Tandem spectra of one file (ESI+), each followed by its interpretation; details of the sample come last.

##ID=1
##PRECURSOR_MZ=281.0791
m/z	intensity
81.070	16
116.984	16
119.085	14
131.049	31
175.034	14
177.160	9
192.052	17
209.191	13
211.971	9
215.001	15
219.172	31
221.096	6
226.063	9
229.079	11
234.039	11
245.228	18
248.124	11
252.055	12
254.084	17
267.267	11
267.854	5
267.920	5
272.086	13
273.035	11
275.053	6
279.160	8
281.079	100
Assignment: Best ion formula, uncertain: C15H14NaO4+. Much of the strong signal is not assigned to this ion. RT = 448 s

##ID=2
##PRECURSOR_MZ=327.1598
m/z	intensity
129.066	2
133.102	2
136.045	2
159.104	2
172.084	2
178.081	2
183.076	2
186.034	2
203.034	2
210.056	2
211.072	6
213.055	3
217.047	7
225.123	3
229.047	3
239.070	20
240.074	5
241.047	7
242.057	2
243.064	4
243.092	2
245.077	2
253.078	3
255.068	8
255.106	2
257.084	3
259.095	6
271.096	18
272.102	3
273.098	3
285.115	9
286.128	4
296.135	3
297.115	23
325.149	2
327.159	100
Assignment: Composition C20H23O4+; not identified further. This scan alone may not settle the call. RT = 448 s

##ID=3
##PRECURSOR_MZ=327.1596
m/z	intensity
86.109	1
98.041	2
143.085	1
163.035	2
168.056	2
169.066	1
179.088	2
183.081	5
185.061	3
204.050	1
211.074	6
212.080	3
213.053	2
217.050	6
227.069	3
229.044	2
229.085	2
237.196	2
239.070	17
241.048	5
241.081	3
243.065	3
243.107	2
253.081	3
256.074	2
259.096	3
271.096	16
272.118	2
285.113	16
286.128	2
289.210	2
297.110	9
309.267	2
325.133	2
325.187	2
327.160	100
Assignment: Ion C20H23O4+, likely [M+H]+ of C20H22O4; structure open. This scan alone may not settle the call. Confidence 0.81. RT = 449 s.
Ranked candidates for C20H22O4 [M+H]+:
  Dentatin, C=CC(C)(C)c1c2c(c(OC)c3ccc(=O)oc13)C=CC(C)(C)O2, p=0.08
  C=CC(C)(C)c1c(OC)c2c(c3ccc(=O)oc13)OC(C)(C)C=C2, p=0.04
  none of these, p=0.88
Fragment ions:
  m/z 143.085 C11H11+
  m/z 169.066 C12H9O+
  m/z 183.081 C13H11O+
  m/z 217.050 C12H9O4+
  m/z 229.085 C14H13O3+ (C6H10O lost)
  m/z 239.070 C15H11O3+ (C5H12O lost)
  m/z 243.065 C14H11O4+ (C6H12 lost)
  m/z 259.096 C15H15O4+ (C5H8 lost)
  m/z 271.096 C16H15O4+ (C4H8 lost)
  m/z 285.113 C17H17O4+ (C3H6 lost)
  m/z 327.160 C20H23O4+ (precursor)

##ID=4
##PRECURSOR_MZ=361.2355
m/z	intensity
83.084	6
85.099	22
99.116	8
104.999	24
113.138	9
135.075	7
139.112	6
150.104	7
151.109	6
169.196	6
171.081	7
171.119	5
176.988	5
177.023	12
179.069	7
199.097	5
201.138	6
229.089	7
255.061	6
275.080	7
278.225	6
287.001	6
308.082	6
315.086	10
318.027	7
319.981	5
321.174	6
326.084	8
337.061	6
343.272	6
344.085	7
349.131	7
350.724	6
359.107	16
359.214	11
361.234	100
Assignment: Best ion formula, uncertain: C20H34NaO4+. This scan alone may not settle the call. RT = 449 s

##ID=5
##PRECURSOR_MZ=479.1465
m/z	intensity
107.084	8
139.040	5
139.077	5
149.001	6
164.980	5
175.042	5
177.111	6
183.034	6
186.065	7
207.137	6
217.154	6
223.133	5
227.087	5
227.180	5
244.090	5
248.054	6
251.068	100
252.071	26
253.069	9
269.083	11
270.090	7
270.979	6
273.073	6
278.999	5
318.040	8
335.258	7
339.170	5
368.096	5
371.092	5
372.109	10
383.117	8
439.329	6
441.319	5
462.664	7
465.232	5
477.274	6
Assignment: Composition C28H24NaO6+; not identified further. This scan alone may not settle the call. Confidence 0.97. RT = 450 s.
Fragment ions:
  m/z 139.040 C7H7O3+
  m/z 227.087 C18H11+
  m/z 251.068 C14H12NaO3+
  m/z 253.069 C10H14NaO6+
  m/z 273.073 C13H14NaO5+
  m/z 371.092 C23H15O5+

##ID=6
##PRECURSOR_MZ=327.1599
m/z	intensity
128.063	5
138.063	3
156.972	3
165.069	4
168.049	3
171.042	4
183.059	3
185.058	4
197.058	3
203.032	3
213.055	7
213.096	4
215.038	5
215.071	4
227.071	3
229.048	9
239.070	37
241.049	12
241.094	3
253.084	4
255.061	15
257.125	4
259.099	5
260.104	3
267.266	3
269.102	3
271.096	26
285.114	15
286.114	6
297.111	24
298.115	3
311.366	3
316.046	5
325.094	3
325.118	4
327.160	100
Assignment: Ion C20H23O4+, likely [M+H]+ of C20H22O4; structure open. This scan alone may not settle the call. Confidence 0.81. RT = 450 s.
Ranked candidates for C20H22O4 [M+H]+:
  Dentatin, C=CC(C)(C)c1c2c(c(OC)c3ccc(=O)oc13)C=CC(C)(C)O2, p=0.08
  C=CC(C)(C)c1c(OC)c2c(c3ccc(=O)oc13)OC(C)(C)C=C2, p=0.04
  none of these, p=0.88
Fragment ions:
  m/z 213.055 C13H9O3+
  m/z 215.071 C13H11O3+
  m/z 227.071 C14H11O3+
  m/z 229.048 C13H9O4+ (C7H14 lost)
  m/z 239.070 C15H11O3+ (C5H12O lost)
  m/z 241.049 C14H9O4+ (C6H14 lost)
  m/z 271.096 C16H15O4+ (C4H8 lost)
  m/z 297.111 C18H17O4+ (C2H6 lost)
  m/z 327.160 C20H23O4+ (precursor)

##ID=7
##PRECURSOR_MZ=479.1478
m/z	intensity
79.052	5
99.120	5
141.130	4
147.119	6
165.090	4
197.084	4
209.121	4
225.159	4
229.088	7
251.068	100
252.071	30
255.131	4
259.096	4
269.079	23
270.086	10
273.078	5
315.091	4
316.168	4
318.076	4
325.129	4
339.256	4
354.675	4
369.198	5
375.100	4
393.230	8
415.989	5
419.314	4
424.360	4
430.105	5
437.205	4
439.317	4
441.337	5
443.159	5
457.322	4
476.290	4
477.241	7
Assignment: Composition C28H24NaO6+; not identified further. This scan alone may not settle the call. Confidence 0.94. RT = 451 s.
Fragment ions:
  m/z 165.090 C10H13O2+
  m/z 251.068 C14H12NaO3+
  m/z 259.096 C15H15O4+

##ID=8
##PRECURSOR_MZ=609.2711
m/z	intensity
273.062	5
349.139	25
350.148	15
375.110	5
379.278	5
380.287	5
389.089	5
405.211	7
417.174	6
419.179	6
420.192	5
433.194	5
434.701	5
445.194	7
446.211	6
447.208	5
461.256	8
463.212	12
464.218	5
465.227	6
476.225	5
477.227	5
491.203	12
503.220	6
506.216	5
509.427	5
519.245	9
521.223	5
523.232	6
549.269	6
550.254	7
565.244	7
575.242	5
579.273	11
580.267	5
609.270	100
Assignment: Best ion formula, uncertain: C35H37N4O6+. This ion alone may not settle the call. Confidence 0.61. RT = 453 s.
Fragment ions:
  m/z 273.062 C12H9N4O4+
  m/z 349.139 C17H21N2O6+
  m/z 389.089 C20H13N4O5+
  m/z 405.211 C29H27NO+•
  m/z 417.174 C29H23NO2+•
  m/z 419.179 C33H23+
  m/z 420.192 C24H26N3O4+
  m/z 446.211 C31H28NO2+
  m/z 447.208 C30H27N2O2+
  m/z 464.218 C26H30N3O5+
  m/z 491.203 C27H29N3O6+•
  m/z 506.216 C27H30N4O6+•
  m/z 523.232 C31H31N4O4+ (C4H6O2 lost)
  m/z 550.254 C33H34N4O4+•
  m/z 565.244 C33H33N4O5+ (C2H4O lost)
  m/z 575.242 C35H33N3O5+•
  m/z 580.267 C34H36N4O5+•
  m/z 609.270 C35H37N4O6+ (precursor)

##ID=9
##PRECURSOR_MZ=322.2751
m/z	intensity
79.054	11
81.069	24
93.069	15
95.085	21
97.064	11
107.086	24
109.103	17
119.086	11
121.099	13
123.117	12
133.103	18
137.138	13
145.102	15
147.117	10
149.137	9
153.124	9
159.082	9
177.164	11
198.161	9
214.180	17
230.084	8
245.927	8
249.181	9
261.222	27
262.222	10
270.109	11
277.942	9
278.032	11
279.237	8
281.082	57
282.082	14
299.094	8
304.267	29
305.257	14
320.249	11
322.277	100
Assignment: Low-mass fragments fit 147.117 C11H15+, 123.117 C9H15+, 119.086 C9H11+, 107.086 C8H11+, 95.085 C7H11+, 81.069 C6H9+, 79.054 C6H7+. RT = 454 s

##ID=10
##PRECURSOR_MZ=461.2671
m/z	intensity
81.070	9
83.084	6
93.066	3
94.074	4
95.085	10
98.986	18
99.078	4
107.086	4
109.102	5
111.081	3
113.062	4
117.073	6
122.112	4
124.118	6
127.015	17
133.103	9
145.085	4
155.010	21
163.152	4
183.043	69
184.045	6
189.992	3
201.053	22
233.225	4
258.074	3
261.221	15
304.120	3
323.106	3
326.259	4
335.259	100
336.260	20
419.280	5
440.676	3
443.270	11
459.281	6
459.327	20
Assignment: [M+H]+ of C23H41O7P; a weak lead is CCC=CCC=CCC=CCCCCCCCC(=O)OCC(O)COP(=O)(O)OCC or something close to it. Class: Glycerophospholipids. This scan alone may not settle the call. Confidence 0.52. RT = 454 s.
Ranked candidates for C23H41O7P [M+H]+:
  CCC=CCC=CCC=CCCCCCCCC(=O)OCC(O)COP(=O)(O)OCC, p=0.39
  CCC=CCC=CCC=CCCCCCCCC(=O)OC(CO)COP(=O)(O)OCC (in silico), p=0.03
  none of these, p=0.58
Fragment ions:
  m/z 81.070 C6H9+
  m/z 95.085 C7H11+
  m/z 107.086 C8H11+
  m/z 109.102 C8H13+
  m/z 127.015 C2H8O4P+
  m/z 155.010 C3H8O5P+
  m/z 201.053 C5H14O6P+
  m/z 261.221 C18H29O+
  m/z 335.259 C21H35O3+

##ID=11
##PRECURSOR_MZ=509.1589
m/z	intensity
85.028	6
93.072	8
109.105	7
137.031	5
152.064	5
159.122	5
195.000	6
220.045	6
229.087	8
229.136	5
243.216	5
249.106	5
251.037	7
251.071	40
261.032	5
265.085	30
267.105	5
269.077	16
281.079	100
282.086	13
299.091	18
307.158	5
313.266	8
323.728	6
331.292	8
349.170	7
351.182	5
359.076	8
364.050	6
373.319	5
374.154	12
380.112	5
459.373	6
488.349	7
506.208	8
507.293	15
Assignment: Low-mass fragments fit 85.028 C4H5O2+. Candidate ion formulas, none certain: C23H29N2O9S+ (score 0.11, explains 72%). RT = 454 s

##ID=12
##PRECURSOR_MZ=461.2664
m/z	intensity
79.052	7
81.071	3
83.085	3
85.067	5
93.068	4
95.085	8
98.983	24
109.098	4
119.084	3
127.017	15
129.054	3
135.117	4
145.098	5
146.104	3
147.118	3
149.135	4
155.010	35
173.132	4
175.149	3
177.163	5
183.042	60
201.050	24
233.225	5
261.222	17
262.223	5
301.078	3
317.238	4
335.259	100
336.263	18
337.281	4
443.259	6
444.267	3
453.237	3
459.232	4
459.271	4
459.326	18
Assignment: [M+H]+ of C23H41O7P; a weak lead is CCC=CCC=CCC=CCCCCCCCC(=O)OCC(O)COP(=O)(O)OCC or something close to it. Class: Glycerophospholipids. Confidence 0.52. RT = 455 s.
Ranked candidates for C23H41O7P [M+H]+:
  CCC=CCC=CCC=CCCCCCCCC(=O)OCC(O)COP(=O)(O)OCC, p=0.43
  CCC=CCC=CCC=CCCCCCCCC(=O)OC(CO)COP(=O)(O)OCC (in silico), p=0.04
  none of these, p=0.53
Fragment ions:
  m/z 95.085 C7H11+
  m/z 135.117 C10H15+
  m/z 155.010 C3H8O5P+
  m/z 173.132 C13H17+
  m/z 177.163 C13H21+
  m/z 183.042 C5H12O5P+
  m/z 233.225 C17H29+
  m/z 261.222 C18H29O+
  m/z 335.259 C21H35O3+

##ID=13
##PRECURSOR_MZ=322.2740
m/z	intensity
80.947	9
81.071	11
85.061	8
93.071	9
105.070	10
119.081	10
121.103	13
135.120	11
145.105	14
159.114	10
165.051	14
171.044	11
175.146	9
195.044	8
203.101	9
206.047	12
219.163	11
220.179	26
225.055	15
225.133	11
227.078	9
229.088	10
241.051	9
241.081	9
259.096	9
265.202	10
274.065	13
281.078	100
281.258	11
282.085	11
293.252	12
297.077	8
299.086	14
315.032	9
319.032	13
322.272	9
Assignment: Composition C20H36NO2+; not identified further. Much of the strong signal is not assigned to this ion. RT = 455 s

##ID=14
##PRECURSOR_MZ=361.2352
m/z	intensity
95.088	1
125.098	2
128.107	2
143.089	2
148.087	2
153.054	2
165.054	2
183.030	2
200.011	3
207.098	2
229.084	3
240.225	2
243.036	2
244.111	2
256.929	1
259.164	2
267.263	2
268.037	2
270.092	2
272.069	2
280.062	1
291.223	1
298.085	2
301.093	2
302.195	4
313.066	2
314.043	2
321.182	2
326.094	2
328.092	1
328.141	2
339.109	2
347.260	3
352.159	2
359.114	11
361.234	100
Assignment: Best ion formula, uncertain: C20H34NaO4+. This scan alone may not settle the call. RT = 458 s

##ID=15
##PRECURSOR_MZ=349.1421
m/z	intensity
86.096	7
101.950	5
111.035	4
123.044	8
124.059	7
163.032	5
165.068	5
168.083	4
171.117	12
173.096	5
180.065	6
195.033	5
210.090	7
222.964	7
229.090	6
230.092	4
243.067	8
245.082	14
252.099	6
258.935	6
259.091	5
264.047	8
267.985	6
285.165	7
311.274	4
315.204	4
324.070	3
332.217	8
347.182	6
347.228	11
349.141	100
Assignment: Low-mass fragments fit 171.117 C13H15+, 86.096 C5H12N+. Often a marker: 86.096 (leucine or isoleucine immonium); isomers are possible. RT = 459 s

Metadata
Species: Citrus sinensis
Instrument: maXis 4G
Study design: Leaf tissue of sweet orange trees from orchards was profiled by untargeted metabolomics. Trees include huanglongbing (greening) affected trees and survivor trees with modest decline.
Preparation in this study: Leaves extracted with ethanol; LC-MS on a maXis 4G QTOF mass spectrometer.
Extract: ethanol
Material: leaf
Method: maXis 4G LC-MS
Data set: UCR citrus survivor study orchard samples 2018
